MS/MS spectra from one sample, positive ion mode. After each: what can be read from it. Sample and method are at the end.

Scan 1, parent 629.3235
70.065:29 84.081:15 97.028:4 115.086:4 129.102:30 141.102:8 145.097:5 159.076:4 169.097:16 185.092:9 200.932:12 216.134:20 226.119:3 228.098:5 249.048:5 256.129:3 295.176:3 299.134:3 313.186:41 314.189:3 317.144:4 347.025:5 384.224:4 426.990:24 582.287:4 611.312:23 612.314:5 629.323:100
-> Tentative formulas, best first: C35H42FN6O4+, score 0.84; C26H45N8O10+, score 0.15. If right, neutral C35H41FN6O4, [M+H]+. If C35H42FN6O4+: main product ions: 611.312 C35H40FN6O3+, 582.287 C34H37FN5O3+, 317.144 C21H18FN2+, 313.186 C14H25N4O4+, 295.176 C14H23N4O3+, 256.129 C11H18N3O4+, 228.098 C9H14N3O4+, 216.134 C9H18N3O3+, 185.092 C8H13N2O3+, 169.097 C8H13N2O2+, 159.076 C6H11N2O3+, 145.097 C6H13N2O2+, 141.102 C7H13N2O+, 129.102 C6H13N2O+, 115.086 C5H11N2O+, 97.028 C5H5O2+, 84.081 C5H10N+, 70.065 C4H8N+. Mass differences fit H2O to 611.312. Elutes at 0.5 min.

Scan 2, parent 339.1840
60.081:4[C3H10N+] 86.096:2 95.060:5[C5H7N2+] 127.032:5[C5H7N2S+] 139.032:2 154.086:2 154.133:6[C8H16N3+] 167.027:33[C7H7N2OS+] 168.030:1 181.079:1 184.090:1 185.098:5 191.068:4 247.131:1 250.142:5 262.100:1 280.111:55[C13H18N3O2S+ (C3H9N lost)] 281.114:5 306.204:2 339.184:100[C16H27N4O2S+ (precursor)]
-> Best ion formula, uncertain: C16H27N4O2S+. Estimated probability 0.51. Elutes at 0.6 min.

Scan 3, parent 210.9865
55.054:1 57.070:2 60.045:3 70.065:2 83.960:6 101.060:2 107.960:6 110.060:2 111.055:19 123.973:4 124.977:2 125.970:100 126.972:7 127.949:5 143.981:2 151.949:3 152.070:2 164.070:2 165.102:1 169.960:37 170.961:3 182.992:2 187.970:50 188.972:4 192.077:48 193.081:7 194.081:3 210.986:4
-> Likely inorganic or metal-containing ion. Estimated probability 0.80. Elutes at 0.6 min.

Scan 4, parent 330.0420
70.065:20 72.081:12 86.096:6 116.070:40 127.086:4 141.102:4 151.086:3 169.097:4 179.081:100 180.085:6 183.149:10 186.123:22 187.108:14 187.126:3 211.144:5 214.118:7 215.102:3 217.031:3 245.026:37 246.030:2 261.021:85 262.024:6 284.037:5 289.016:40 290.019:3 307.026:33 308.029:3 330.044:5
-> By mass alone: 116.070 C5H10NO2+, 86.096 C5H12N+, 72.081 C4H10N+, 70.065 C4H8N+. Elutes at 0.6 min.

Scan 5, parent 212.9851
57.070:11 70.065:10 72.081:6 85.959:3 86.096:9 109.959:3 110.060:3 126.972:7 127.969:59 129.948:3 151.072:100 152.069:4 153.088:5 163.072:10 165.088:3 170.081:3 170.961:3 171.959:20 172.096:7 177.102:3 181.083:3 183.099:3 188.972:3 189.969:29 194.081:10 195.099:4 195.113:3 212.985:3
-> No annotation. Elutes at 0.7 min.

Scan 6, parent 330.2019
70.065:14[C4H8N+] 72.081:6[C4H10N+] 74.060:4[C3H8NO+] 86.096:45[C5H12N+] 116.070:100[C5H10NO2+] 117.074:3 125.107:2 127.086:2 141.102:2 142.122:13[C8H16NO+] 152.106:3 169.097:2 169.133:2 179.081:3 186.123:9[C8H16N3O2+] 187.108:4 187.144:27[C9H19N2O2+] 188.147:2 214.118:3 215.139:28[C10H19N2O3+] 217.118:14[C9H17N2O4+] 224.103:2 227.102:4[C10H15N2O4+] 245.026:2 261.021:3 261.054:2 289.016:2 312.191:2
-> [M+H]+ of C15H27N3O5; a weak lead is Ile-Thr-Pro, CCC(C)C(N)C(=O)NC(C(=O)N1CCCC1C(=O)O)C(C)O or something close to it. Class: Carboxylic acids and derivatives. Estimated probability 0.52. Elutes at 0.8 min.
Structure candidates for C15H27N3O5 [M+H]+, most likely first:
  Ile-Thr-Pro, CCC(C)C(N)C(=O)NC(C(=O)N1CCCC1C(=O)O)C(C)O 0.25
  Leu-Thr-Pro, CC(C)CC(N)C(=O)NC(C(=O)N1CCCC1C(=O)O)C(C)O 0.13
  something else 0.62

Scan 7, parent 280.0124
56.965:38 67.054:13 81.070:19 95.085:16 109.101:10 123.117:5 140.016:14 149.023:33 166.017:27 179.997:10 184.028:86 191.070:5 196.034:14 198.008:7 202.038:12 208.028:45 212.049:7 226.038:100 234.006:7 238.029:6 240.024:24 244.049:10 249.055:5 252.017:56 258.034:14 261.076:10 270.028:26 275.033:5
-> Mass differences fit CO to 252.017. By mass alone: 67.054 C5H7+. Elutes at 1.3 min.

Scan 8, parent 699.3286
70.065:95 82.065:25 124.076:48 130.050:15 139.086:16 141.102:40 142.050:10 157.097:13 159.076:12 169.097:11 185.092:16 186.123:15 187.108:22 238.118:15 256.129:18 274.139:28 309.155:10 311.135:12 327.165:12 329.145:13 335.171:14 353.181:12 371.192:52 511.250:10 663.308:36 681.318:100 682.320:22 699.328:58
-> Tentative formulas, best first: C28H51N4O16+, score 0.32. Mass differences fit H2O to 681.318, 2 H2O to 663.308. By mass alone: 169.097 C8H13N2O2+, 159.076 C6H11N2O3+, 157.097 C7H13N2O2+, 142.050 C6H8NO3+, 141.102 C7H13N2O+, 139.086 C7H11N2O+, 130.050 C5H8NO3+, 124.076 C7H10NO+, 82.065 C5H8N+, 70.065 C4H8N+. Elutes at 1.3 min.

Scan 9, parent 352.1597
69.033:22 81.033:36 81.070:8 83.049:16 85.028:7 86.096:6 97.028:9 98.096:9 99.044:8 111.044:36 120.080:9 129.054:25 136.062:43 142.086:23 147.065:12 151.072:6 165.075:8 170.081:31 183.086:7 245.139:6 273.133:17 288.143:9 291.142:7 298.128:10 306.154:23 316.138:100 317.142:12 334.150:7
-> Mass differences fit 2 H2O to 316.138, CH2O2 to 306.154, 3 H2O to 298.128. By mass alone: 170.081 C8H12NO3+, 147.065 C6H11O4+, 142.086 C7H12NO2+, 136.062 C5H6N5+, 129.054 C6H9O3+, 120.080 C8H10N+, 111.044 C6H7O2+, 99.044 C5H7O2+, 98.096 C6H12N+, 97.028 C5H5O2+, 86.096 C5H12N+, 85.028 C4H5O2+, 83.049 C5H7O+, 81.070 C6H9+, 81.033 C5H5O+, 69.033 C4H5O+. Elutes at 1.4 min.

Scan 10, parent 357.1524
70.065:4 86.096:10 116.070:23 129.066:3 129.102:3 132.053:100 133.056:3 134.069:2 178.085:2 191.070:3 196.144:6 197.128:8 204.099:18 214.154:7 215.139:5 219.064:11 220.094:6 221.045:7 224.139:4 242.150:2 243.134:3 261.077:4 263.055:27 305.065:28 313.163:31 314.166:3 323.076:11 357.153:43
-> Mass differences fit CO2 to 313.163. By mass alone: 116.070 C5H10NO2+, 86.096 C5H12N+. Elutes at 1.5 min.

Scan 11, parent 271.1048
69.070:2[C5H9+] 81.033:3[C5H5O+] 84.959:4 86.096:10[C5H12N+] 88.039:3[C3H6NO2+] 99.044:3[C5H7O2+] 113.059:3[C6H9O2+] 128.107:15[C7H14NO+] 151.086:3[C8H11N2O+] 158.024:3 175.074:2 184.096:3[C9H14NO3+ (C4H2NNa lost)] 189.091:5[C12H13O2+ (CH3N2NaO lost)] 192.910:6 207.101:13[C12H15O3+ (CHN2Na lost)] 210.921:2 211.144:2 212.092:2[C11H13N2NaO+•] 212.127:2 217.085:4[C13H13O3+ (H3N2Na lost)] 220.905:2 224.146:3 235.096:11 248.899:4 252.080:5 253.105:8 266.910:4 271.104:100[C13H16N2NaO3+ (precursor)]
-> Best ion formula, uncertain: C13H16N2NaO3+. Another ion of the same compound would help confirm this. Estimated probability 0.68. Elutes at 1.5 min.

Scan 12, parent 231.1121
55.054:4[C4H7+] 72.081:100[C4H10N+] 86.096:14 111.044:5[C6H7O2+] 114.091:6 121.065:5[C8H9O+] 126.092:4 128.107:15 130.065:6[C9H8N+] 130.086:3 132.102:5 142.086:2 147.091:13[C9H11N2+ (C4H4O2 lost)] 148.075:14[C9H10NO+ (C4H5NO lost)] 151.072:31 153.078:3 155.036:3 156.101:4 169.084:4 171.092:4 172.076:3 172.097:5 174.103:3 189.102:98[C11H13N2O+ (C2H2O lost)] 190.086:7[C11H12NO2+ (C2H3N lost)] 190.106:10 208.031:9 231.113:49[C13H15N2O2+ (precursor)]
-> Ion C13H15N2O2+, likely [M+H]+ of C13H14N2O2; structure open. Estimated probability 0.87. Elutes at 1.5 min.

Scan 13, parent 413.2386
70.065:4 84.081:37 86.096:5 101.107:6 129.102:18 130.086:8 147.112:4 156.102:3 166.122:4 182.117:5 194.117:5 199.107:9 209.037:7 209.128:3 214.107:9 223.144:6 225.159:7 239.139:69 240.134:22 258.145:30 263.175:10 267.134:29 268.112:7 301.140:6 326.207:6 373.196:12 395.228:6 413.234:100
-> Tentative formulas, best first: C19H33N4O6+, score 0.75. If right, neutral C19H32N4O6, [M+H]+. If C19H33N4O6+: assigned ions: 395.228 C19H31N4O5+, 326.207 C16H28N3O4+, 301.140 C13H21N2O6+, 267.134 C13H19N2O4+, 263.175 C15H23N2O2+, 258.145 C11H20N3O4+, 240.134 C11H18N3O3+, 239.139 C12H19N2O3+, 225.159 C12H21N2O2+, 223.144 C12H19N2O2+, 214.107 C10H16NO4+, 209.128 C11H17N2O2+, 199.107 C9H15N2O3+, 194.117 C11H16NO2+, 182.117 C10H16NO2+, 166.122 C10H16NO+, 156.102 C8H14NO2+, 147.112 C6H15N2O2+, 130.086 C6H12NO2+, 129.102 C6H13N2O+, 101.107 C5H13N2+, 86.096 C5H12N+, 84.081 C5H10N+, 70.065 C4H8N+. Elutes at 2.1 min.

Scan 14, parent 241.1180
55.018:7[C3H3O+] 93.070:6[C7H9+] 107.085:9[C8H11+] 121.065:8[C8H9O+] 135.080:72[C9H11O+] 137.060:6[C8H9O2+] 137.096:18[C9H13O+] 142.050:9[C6H8NO3+ (C5H9NO lost)] 145.065:7[C10H9O+ (CH8N2O3 lost)] 147.080:8[C10H11O+ (CH6N2O3 lost)] 149.096:11[C10H13O+ (CH4N2O3 lost)] 153.055:9[C8H9O3+ (C3H8N2O lost)] 153.091:13[C9H13O2+ (C2H4N2O2 lost)] 162.055:9[C9H8NO2+ (C2H9NO2 lost)] 163.075:35[C10H11O2+ (CH6N2O2 lost)] 165.091:11[C10H13O2+ (CH4N2O2 lost)] 167.106:15[C10H15O2+ (CH2N2O2 lost)] 177.090:7 181.085:21[C10H13O3+ (CH4N2O lost)] 184.097:18[C9H14NO3+ (C2H3NO lost)] 193.086:11 195.099:28 195.115:6 196.096:41[C10H14NO3+ (CH3NO lost)] 199.115:10 213.124:12 224.091:18[C11H14NO4+ (NH3 lost)] 241.119:100[C11H17N2O4+ (precursor)]
-> Ion C11H17N2O4+, likely [M+H]+ of C11H16N2O4; structure open. Estimated probability 0.72. Elutes at 2.2 min.

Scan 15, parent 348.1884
70.065:1[C4H8N+] 72.081:5[C4H10N+] 84.044:1[C4H6NO+] 86.096:6[C5H12N+] 109.101:2[C8H13+] 113.060:2[C6H9O2+] 116.071:1[C5H10NO2+] 123.089:5[C5H12N2Na+] 132.102:1[C6H14NO2+] 143.117:1[C7H15N2O+] 151.084:5[C6H12N2NaO+] 170.082:1 178.084:1[C8H13NNaO2+] 204.099:19[C10H15NNaO2+] 218.076:4 219.063:4[C10H12NaO4+] 220.094:14[C10H15NNaO3+] 229.119:1 239.079:1 264.979:5 303.169:4 304.199:19[C15H27N3NaO2+ (CO2 lost)] 305.200:1 306.987:2 325.001:5 325.059:1 331.164:2 348.189:100[C16H27N3NaO4+ (precursor)]
-> Best ion formula, uncertain: C16H27N3NaO4+. Estimated probability 0.89. Elutes at 2.2 min.

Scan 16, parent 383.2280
70.065:3 84.081:15[C5H10N+] 86.096:4 101.107:2 110.071:1 124.039:1 129.102:4[C6H13N2O+] 130.086:7[C6H12NO2+] 139.073:2 147.113:8[C6H15N2O2+] 151.072:2 154.122:2 173.128:2 180.102:4[C10H14NO2+] 181.133:2 193.133:2 209.128:100[C11H17N2O2+] 210.132:7 213.124:5 228.134:6[C10H18N3O3+] 228.196:2 237.123:57[C12H17N2O3+] 238.127:4 255.133:3 263.174:5[C15H23N2O2+] 326.207:2 365.218:2 383.228:79[C18H31N4O5+ (precursor)]
-> Ion C18H31N4O5+, likely [M+H]+ of C18H30N4O5; structure open. Class: Carboxylic acids and derivatives. Estimated probability 0.74. Elutes at 2.3 min.

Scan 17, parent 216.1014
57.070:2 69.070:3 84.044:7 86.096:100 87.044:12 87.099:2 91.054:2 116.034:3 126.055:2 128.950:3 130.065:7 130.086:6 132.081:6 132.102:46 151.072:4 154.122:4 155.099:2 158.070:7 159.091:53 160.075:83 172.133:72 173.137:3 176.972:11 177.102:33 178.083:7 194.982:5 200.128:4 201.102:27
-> Best ion formula, uncertain: C13H14NO2+. Some main peaks are unassigned, so the spectrum may be mixed. Elutes at 2.4 min.

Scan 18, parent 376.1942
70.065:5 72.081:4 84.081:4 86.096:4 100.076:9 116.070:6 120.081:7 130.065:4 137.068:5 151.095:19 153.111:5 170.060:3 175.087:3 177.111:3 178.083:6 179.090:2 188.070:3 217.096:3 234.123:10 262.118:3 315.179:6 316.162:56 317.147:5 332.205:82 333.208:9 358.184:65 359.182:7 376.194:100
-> Mass differences fit H2O to 358.184, CO2 to 332.205. By mass alone: 120.081 C8H10N+, 116.070 C5H10NO2+, 100.076 C5H10NO+, 86.096 C5H12N+, 72.081 C4H10N+, 70.065 C4H8N+. Elutes at 2.5 min.

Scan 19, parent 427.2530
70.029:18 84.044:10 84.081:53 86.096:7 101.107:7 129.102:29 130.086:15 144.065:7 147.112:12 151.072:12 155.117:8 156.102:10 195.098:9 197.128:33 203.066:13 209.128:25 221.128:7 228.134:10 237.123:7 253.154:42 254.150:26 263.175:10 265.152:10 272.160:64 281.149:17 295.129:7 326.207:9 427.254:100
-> By mass alone: 156.102 C8H14NO2+, 155.117 C8H15N2O+, 147.112 C6H15N2O2+, 144.065 C6H10NO3+, 130.086 C6H12NO2+, 129.102 C6H13N2O+, 101.107 C5H13N2+, 86.096 C5H12N+, 84.081 C5H10N+, 84.044 C4H6NO+, 70.029 C3H4NO+. Elutes at 2.5 min.

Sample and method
Organism or sample type: Alternaria
Instrument: Q Exactive
Study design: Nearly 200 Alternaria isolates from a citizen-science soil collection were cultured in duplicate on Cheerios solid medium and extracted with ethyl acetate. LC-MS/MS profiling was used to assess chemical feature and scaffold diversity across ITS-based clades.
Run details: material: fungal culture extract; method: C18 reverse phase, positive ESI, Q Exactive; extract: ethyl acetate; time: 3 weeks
Project: Chemical and Genetic Fungal Diversity
